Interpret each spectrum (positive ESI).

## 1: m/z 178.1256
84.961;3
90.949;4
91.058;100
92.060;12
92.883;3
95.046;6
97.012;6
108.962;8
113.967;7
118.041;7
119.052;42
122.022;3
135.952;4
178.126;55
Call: Mass differences fit C3H9N to 119.052. Candidate ion formulas, none certain: C8H20NOS+ 0.27. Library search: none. RT 2.2 min.

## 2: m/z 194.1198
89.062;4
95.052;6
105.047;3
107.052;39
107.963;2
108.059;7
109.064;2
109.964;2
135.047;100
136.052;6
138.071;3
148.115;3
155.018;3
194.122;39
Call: Ion formula probably C11H16NO2+. A better scan would help confirm this. Some main peaks are unassigned, so the spectrum may be mixed. RT 2.2 min.

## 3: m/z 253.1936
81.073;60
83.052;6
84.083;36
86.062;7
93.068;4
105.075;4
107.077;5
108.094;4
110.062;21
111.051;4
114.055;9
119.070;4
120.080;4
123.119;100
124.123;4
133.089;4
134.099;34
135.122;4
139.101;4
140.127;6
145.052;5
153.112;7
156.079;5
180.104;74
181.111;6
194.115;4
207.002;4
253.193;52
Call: No formula scored well. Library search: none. RT 2.3 min.

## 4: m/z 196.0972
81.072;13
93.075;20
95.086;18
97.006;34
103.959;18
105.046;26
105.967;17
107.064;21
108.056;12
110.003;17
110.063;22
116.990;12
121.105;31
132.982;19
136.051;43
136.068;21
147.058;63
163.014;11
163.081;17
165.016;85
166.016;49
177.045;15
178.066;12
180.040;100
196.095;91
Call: Ion formula probably C10H14NO3+. A better scan would help confirm this. Some main peaks are unassigned, so the spectrum may be mixed. RT 2.3 min.

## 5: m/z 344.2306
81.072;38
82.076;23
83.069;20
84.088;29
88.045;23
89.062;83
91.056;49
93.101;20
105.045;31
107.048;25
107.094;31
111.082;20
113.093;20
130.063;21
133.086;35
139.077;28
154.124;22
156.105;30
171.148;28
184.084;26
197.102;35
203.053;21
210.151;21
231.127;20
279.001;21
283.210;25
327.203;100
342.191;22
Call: Mass differences fit NH3 to 327.203. No formula scored well. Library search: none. RT 2.3 min.

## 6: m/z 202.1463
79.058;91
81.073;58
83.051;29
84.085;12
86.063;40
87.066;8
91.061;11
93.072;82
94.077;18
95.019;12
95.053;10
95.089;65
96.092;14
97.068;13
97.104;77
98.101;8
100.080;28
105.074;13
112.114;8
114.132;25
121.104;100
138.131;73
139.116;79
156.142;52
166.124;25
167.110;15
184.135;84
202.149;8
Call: Ion formula probably C10H20NO3+. Another ion of the same compound would help confirm this. Some main peaks are unassigned, so the spectrum may be mixed. RT 2.4 min.

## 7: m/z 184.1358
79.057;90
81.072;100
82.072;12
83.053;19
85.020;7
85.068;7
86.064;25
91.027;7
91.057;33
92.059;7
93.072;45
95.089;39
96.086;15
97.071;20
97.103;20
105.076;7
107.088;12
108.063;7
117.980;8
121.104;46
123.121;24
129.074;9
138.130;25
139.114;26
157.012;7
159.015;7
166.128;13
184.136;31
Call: Mass differences fit CH3NO to 139.114, CH2O2 to 138.130, C3H9NO2 to 93.072. No formula scored well. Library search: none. RT 2.4 min.

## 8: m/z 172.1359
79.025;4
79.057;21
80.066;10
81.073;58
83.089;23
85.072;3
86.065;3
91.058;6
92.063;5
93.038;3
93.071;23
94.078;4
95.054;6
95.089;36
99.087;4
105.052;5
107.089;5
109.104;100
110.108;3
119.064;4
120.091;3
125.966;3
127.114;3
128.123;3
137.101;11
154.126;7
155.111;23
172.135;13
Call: Mass differences fit NH3 to 155.111, C3H9NO2 to 81.073. No formula scored well. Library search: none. RT 2.4 min.

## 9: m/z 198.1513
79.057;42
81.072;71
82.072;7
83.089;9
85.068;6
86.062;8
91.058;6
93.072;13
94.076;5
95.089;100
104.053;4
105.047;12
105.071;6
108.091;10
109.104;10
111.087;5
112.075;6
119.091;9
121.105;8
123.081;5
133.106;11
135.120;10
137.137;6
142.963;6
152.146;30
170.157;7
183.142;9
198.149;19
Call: Ion formula probably C11H20NO2+. A better scan would help confirm this. Some main peaks are unassigned, so the spectrum may be mixed. RT 2.4 min.

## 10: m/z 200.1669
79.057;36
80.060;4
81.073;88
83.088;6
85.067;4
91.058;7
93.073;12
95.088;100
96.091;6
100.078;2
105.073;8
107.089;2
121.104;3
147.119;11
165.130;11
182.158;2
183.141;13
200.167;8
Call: Ion formula probably C11H22NO2+. Some main peaks are unassigned, so the spectrum may be mixed. RT 2.4 min.

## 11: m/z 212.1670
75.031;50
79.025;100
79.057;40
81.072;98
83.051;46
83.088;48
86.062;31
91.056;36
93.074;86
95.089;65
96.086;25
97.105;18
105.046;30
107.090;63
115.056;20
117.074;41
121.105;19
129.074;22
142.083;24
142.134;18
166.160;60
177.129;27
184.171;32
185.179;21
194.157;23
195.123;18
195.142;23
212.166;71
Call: The ion is C12H22NO2+. A better scan would help confirm this. Some main peaks are unassigned, so the spectrum may be mixed. RT 2.5 min.

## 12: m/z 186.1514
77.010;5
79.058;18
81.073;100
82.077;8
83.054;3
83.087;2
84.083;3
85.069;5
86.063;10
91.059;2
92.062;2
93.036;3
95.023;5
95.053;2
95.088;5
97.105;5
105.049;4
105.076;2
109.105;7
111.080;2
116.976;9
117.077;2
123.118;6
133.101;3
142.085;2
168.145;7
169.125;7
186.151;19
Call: Ion formula probably C10H20NO2+. A better scan would help confirm this. Some main peaks are unassigned, so the spectrum may be mixed. RT 2.5 min.

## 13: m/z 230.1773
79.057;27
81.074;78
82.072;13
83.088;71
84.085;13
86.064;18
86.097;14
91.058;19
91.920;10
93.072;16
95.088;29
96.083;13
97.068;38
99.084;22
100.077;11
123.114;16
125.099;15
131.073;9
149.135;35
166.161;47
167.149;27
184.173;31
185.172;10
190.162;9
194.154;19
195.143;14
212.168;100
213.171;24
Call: The ion is C12H24NO3+. A better scan would help confirm this. Some main peaks are unassigned, so the spectrum may be mixed. RT 2.5 min.

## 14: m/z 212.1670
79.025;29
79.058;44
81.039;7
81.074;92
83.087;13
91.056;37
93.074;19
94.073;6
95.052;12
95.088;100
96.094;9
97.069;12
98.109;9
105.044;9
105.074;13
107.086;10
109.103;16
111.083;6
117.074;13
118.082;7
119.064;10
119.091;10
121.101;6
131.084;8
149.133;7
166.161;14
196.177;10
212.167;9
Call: The ion is C12H22NO2+. A better scan would help confirm this. Some main peaks are unassigned, so the spectrum may be mixed. RT 2.5 min.

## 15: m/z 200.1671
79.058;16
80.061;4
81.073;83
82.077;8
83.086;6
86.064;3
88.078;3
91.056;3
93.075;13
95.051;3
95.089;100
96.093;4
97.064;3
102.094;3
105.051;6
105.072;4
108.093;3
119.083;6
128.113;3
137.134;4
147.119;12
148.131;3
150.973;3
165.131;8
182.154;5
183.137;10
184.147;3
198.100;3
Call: Ion formula probably C11H22NO2+. Some main peaks are unassigned, so the spectrum may be mixed. RT 2.5 min.

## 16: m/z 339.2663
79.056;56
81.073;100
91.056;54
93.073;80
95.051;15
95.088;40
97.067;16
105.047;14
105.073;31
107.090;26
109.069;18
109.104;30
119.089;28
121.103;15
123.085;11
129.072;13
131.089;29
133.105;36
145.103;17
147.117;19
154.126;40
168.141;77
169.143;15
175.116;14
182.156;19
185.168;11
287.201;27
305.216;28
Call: No formula scored well. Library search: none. RT 2.5 min.

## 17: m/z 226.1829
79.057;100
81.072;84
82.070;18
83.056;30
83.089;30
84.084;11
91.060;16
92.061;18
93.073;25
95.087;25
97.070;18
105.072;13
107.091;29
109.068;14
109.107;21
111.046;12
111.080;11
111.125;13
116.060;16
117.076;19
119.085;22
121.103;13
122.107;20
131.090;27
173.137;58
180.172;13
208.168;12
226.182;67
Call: Ion formula probably C13H24NO2+. A better scan would help confirm this. Some main peaks are unassigned, so the spectrum may be mixed. RT 2.5 min.

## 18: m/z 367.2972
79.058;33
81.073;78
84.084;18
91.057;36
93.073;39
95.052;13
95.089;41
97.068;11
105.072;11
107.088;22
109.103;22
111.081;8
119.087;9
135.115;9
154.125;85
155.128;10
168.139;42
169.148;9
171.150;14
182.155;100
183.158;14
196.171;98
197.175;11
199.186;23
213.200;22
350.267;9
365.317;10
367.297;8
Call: Candidate ion formulas, none certain: C21H39N2O3+ 0.43. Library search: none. RT 2.5 min.

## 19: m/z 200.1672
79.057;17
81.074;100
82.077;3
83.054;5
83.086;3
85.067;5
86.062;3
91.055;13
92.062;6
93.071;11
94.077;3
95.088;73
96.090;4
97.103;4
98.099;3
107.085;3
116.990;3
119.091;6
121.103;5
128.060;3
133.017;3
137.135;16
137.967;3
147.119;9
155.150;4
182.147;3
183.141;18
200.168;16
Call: Ion formula probably C11H22NO2+. Some main peaks are unassigned, so the spectrum may be mixed. RT 2.5 min.

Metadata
Acquired on: maXis
Run type: blank
Study: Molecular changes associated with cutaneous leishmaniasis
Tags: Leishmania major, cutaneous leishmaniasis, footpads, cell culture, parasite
